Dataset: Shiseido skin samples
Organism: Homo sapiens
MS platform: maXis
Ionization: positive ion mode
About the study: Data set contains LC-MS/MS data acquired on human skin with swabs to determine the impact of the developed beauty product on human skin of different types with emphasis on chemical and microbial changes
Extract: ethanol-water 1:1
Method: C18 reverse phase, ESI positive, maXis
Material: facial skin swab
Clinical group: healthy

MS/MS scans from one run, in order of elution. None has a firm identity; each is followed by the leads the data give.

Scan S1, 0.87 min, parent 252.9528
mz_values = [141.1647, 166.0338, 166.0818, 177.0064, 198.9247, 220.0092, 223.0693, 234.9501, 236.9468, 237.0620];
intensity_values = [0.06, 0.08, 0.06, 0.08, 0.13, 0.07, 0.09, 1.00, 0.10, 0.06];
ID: Likely inorganic or metal-containing ion.

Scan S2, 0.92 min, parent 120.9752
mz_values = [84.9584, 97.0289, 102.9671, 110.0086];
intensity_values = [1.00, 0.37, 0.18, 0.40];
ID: Likely inorganic or metal-containing ion. This scan alone may not settle the call.

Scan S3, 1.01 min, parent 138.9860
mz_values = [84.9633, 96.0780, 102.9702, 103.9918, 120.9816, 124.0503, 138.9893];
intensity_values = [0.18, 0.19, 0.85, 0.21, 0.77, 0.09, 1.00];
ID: Likely inorganic or metal-containing ion. This scan alone may not settle the call.

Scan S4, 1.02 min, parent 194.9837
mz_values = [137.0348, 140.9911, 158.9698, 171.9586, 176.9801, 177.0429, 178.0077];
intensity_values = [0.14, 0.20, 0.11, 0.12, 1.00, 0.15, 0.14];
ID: Likely inorganic or metal-containing ion. This scan alone may not settle the call.

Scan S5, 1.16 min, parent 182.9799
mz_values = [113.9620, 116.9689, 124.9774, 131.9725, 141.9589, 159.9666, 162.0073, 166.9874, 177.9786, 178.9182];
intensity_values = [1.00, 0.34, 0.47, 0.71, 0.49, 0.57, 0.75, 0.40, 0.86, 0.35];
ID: Likely inorganic or metal-containing ion. This scan alone may not settle the call.

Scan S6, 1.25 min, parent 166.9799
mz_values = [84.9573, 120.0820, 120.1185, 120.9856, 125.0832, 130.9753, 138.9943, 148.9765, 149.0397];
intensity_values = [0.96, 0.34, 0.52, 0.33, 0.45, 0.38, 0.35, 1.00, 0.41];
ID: Likely inorganic or metal-containing ion. This scan alone may not settle the call.

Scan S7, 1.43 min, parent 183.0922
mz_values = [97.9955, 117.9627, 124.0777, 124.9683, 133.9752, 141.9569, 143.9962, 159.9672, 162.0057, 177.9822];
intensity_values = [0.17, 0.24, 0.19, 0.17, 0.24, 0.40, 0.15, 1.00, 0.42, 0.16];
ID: Likely inorganic or metal-containing ion. This scan alone may not settle the call.

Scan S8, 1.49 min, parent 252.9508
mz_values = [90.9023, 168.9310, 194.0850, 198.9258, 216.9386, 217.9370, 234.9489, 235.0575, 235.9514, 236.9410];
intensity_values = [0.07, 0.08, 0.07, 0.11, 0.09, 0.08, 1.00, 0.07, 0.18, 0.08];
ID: Likely inorganic or metal-containing ion.

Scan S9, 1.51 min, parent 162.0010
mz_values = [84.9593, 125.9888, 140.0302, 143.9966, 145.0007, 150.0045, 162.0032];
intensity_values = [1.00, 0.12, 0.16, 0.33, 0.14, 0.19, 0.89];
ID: Likely inorganic or metal-containing ion. This scan alone may not settle the call.

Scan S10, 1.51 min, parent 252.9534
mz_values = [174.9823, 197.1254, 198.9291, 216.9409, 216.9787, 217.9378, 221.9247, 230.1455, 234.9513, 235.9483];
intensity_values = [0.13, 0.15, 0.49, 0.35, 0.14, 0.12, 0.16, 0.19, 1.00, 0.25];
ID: Likely inorganic or metal-containing ion.

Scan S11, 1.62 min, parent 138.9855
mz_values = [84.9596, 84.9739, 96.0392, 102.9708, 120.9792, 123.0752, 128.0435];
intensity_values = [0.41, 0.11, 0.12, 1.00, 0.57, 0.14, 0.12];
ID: Likely inorganic or metal-containing ion. This scan alone may not settle the call.

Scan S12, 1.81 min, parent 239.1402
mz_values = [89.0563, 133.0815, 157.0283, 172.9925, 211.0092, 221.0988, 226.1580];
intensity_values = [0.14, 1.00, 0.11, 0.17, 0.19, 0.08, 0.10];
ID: Ion formula C12H19N2O3+; adduct and structure open. This scan alone may not settle the call. Some main peaks are unassigned, so the spectrum may be mixed.

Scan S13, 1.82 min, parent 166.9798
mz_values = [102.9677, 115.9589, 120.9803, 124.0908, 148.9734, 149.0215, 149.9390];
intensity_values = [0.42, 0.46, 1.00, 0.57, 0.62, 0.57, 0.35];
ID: Likely inorganic or metal-containing ion. This scan alone may not settle the call.

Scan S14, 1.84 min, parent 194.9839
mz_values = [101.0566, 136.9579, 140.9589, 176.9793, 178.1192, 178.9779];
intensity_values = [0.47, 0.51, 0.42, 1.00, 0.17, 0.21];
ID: Likely inorganic or metal-containing ion. This scan alone may not settle the call.

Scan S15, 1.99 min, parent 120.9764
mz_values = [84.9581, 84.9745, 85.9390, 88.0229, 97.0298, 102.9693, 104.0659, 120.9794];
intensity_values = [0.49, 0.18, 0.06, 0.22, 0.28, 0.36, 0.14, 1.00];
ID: Likely inorganic or metal-containing ion. This scan alone may not settle the call.

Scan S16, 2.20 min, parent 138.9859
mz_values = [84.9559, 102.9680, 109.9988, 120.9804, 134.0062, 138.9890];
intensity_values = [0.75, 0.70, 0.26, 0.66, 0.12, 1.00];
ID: Likely inorganic or metal-containing ion. This scan alone may not settle the call.

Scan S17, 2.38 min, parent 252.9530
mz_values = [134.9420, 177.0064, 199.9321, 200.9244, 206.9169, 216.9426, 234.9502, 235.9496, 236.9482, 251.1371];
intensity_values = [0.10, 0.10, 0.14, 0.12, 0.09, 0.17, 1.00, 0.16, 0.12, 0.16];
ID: Likely inorganic or metal-containing ion. This scan alone may not settle the call.

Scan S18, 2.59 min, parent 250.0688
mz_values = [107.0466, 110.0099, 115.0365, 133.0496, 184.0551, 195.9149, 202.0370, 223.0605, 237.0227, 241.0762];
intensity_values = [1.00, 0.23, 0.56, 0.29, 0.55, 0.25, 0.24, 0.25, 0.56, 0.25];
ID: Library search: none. Formula: undetermined.

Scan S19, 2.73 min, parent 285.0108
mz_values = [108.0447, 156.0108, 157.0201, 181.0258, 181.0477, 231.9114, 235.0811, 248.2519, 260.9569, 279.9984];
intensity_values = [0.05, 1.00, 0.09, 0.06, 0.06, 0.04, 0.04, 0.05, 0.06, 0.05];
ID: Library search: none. Ranked ion formulas (unconfirmed): C9H9N4O3S2+ (50% of fragment height).

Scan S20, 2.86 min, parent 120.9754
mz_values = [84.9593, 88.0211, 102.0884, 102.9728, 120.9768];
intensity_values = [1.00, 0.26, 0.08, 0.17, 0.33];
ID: Likely inorganic or metal-containing ion. This scan alone may not settle the call.

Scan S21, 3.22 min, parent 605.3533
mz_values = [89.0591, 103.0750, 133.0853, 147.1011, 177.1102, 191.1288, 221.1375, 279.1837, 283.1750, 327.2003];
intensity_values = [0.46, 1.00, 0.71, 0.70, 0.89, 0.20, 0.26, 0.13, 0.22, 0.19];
assignment = ["C4H9O2+", "C5H11O2+", "C6H13O3+", "C7H15O3+", "", "C9H19O4+", "C10H21O5+", "C13H27O6+", "C12H27O7+", "C14H31O8+"]
ID: Ion formula probably C30H53O12+.

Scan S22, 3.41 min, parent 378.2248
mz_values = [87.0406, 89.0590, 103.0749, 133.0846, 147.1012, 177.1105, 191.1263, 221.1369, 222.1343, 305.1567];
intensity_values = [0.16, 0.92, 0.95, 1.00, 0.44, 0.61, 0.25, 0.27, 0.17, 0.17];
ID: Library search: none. Ranked ion formulas (unconfirmed): C16H32N3O7+ (82% of fragment height). Low-mass fragments fit 89.0590 C4H9O2+. Possible markers: 89.0590 (polyethylene glycol unit).

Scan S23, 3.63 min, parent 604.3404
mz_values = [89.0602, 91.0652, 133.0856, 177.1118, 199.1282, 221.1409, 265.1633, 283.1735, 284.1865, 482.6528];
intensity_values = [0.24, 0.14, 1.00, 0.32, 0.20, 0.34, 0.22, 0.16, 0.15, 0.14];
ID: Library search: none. Formula: undetermined. Low-mass fragments fit 89.0602 C4H9O2+. Possible markers: 89.0602 (polyethylene glycol unit).

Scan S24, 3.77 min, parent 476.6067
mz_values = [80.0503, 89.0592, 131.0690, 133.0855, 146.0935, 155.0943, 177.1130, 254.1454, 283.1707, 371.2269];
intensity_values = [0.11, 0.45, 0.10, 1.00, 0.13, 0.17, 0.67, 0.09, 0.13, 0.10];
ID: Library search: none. Formula: undetermined. Low-mass fragments fit 89.0592 C4H9O2+, 80.0503 C5H6N+. Possible markers: 89.0592 (polyethylene glycol unit).

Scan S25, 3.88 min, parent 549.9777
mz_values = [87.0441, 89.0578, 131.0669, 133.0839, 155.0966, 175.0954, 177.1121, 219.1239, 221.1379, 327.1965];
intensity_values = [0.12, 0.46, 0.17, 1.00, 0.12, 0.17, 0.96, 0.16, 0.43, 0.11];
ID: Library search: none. Formula: undetermined. Low-mass fragments fit 87.0441 C4H7O2+.

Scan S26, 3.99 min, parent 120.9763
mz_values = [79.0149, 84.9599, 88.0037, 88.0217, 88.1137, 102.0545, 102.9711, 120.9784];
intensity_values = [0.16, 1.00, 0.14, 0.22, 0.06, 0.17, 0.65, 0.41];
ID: Likely inorganic or metal-containing ion. This scan alone may not settle the call.

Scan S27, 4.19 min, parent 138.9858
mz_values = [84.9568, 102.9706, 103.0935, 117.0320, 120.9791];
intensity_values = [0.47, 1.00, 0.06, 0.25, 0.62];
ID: Likely inorganic or metal-containing ion. This scan alone may not settle the call.

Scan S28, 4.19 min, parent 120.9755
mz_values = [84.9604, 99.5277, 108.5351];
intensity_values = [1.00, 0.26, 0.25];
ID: Likely inorganic or metal-containing ion. This scan alone may not settle the call.

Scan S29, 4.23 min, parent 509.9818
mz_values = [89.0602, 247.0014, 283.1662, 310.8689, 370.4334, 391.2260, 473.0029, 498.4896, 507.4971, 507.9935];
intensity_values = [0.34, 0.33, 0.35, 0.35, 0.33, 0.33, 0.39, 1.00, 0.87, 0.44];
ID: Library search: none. Formula: undetermined. Low-mass fragments fit 89.0602 C4H9O2+. Possible markers: 89.0602 (polyethylene glycol unit).

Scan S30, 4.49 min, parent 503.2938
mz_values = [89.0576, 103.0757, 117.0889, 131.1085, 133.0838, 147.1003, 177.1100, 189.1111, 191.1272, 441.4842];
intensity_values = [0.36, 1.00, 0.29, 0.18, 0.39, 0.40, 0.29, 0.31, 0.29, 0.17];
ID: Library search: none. Formula: undetermined. Low-mass fragments fit 131.1085 C7H15O2+.
